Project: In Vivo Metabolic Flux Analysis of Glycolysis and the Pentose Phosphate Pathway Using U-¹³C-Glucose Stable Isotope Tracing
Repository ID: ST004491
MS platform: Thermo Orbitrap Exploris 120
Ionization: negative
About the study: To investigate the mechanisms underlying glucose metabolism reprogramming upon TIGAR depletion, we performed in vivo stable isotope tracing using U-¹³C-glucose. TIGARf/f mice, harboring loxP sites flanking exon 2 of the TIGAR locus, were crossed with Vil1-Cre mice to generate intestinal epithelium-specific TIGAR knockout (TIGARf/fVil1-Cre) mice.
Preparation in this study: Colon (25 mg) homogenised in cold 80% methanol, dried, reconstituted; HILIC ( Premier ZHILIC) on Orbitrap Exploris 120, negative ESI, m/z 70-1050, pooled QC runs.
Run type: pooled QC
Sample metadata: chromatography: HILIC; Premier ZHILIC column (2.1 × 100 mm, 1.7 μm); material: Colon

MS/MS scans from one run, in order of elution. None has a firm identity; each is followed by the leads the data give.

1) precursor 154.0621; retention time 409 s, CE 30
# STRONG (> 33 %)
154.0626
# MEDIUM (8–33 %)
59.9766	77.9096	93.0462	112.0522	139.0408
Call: Neutral losses: C2H2O to 112.0522. Fragments: 112.0522 C4H6N3O-, 93.0462 C5H5N2-. Composition C6H8N3O2-; not identified further.

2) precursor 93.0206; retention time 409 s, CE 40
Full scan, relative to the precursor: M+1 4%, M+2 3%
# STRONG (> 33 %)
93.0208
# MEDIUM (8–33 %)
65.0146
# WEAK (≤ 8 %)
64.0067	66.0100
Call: Neutral losses: HCN to 66.0100. C3HN4-; most likely C3H2N4 as [M-H]-. No structure assigned.

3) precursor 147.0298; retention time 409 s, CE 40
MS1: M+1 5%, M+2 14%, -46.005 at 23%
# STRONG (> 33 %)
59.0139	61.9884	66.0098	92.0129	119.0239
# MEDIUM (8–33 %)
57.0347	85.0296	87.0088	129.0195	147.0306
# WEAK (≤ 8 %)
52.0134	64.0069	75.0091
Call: Neutral losses: C2H4O2 to 87.0088. Assigned ions: 129.0195 C5H5O4-, 87.0088 C3H3O3-, 85.0296 C4H5O2-, 75.0091 C2H3O3-, 59.0139 C2H3O2-, 57.0347 C3H5O-. Composition C5H7O5-; not identified further.

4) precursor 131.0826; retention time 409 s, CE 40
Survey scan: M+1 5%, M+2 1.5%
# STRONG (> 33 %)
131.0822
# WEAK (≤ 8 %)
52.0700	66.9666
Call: Composition C5H11N2O2-; not identified further. This scan alone may not settle the call.

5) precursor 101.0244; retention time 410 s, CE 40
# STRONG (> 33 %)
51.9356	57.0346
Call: Neutral losses: CO2 to 57.0346. Ion formula probably C4H5O3-. This scan alone may not settle the call. The spectrum may be mixed.

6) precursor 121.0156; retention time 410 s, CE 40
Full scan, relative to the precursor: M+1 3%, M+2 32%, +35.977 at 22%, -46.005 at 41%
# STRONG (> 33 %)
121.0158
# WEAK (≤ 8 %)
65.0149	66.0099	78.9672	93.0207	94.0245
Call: Neutral losses: CO to 93.0207. Ion formula probably C4HN4O-.

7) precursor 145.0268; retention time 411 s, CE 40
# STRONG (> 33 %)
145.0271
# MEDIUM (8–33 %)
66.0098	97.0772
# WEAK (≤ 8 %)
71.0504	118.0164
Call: Ion formula probably C5HN6-. The spectrum may be mixed.

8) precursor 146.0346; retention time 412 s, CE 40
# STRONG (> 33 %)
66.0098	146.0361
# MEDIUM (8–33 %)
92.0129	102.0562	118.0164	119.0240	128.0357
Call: Ion formula probably C7H4N3O-. The spectrum may be mixed.

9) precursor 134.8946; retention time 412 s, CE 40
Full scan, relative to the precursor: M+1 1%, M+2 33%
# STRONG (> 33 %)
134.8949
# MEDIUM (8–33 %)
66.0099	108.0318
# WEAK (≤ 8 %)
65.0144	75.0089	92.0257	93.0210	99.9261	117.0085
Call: Not annotated.

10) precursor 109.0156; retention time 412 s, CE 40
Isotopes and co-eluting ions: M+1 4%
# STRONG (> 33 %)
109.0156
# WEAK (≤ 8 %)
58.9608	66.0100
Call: Neutral losses: HNCO to 66.0100. Ion formula probably C3HN4O-. This scan alone may not settle the call.

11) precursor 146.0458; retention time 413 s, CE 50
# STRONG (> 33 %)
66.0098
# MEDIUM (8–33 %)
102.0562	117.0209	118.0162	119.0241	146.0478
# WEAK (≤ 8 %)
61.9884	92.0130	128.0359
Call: Assigned ions: 128.0359 C5H6NO3-, 102.0562 C4H8NO2-. Composition C5H8NO4-; not identified further. The spectrum may be mixed.

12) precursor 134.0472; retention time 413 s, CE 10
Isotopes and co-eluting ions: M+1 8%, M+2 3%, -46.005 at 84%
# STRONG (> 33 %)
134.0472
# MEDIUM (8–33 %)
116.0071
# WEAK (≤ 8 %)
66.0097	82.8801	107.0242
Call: Composition C5H4N5-; not identified further.

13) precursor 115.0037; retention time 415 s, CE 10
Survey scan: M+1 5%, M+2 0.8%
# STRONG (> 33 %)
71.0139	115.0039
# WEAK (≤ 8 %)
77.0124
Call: Neutral losses: CO2 to 71.0139. C4H3O4-; most likely C4H4O4 as [M-H]-. No structure assigned. This scan alone may not settle the call.
Possible structures for C4H4O4 [M-H]- (probability): Fumaric acid, O=C(O)C=CC(=O)O, p=37%; 2-oxooxetane-3-carboxylic acid, O=C(O)C1COC1=O, p=8%; 2-methyl-3-oxooxirane-2-carboxylic acid, CC1(C(=O)O)OC1=O, p=4%; other, p=51%

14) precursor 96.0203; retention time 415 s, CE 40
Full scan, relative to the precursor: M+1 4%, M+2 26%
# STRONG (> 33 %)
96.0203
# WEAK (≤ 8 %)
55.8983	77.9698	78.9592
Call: Ion formula probably C3H2N3O-. This scan alone may not settle the call.

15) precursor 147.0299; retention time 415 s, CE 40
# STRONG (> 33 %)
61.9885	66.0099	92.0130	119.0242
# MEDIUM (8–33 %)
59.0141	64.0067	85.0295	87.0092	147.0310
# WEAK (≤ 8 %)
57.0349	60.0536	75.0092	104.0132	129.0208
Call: Peaks explained: 87.0092 C3H3O3-, 59.0141 C2H3O2-. Composition C5H7O5-; not identified further. The spectrum may be mixed.

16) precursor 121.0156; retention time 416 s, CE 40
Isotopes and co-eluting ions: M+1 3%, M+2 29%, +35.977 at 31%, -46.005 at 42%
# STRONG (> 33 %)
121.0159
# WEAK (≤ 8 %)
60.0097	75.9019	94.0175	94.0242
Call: Ion formula probably C4HN4O-. This scan alone may not settle the call.

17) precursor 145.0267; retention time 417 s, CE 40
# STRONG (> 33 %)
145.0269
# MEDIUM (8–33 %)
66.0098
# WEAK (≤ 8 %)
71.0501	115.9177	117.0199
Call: C5HN6-; most likely C5H2N6 as [M-H]-. No structure assigned. The spectrum may be mixed.

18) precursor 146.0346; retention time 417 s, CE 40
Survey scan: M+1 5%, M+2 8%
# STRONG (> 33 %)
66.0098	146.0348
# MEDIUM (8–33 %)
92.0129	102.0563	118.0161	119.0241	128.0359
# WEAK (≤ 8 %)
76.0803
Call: Neutral losses: HCN to 119.0241.

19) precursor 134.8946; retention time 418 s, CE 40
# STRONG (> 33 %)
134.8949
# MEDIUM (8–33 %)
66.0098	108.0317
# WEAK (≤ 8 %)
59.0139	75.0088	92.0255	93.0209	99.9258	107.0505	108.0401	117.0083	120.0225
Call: No confident match or formula.
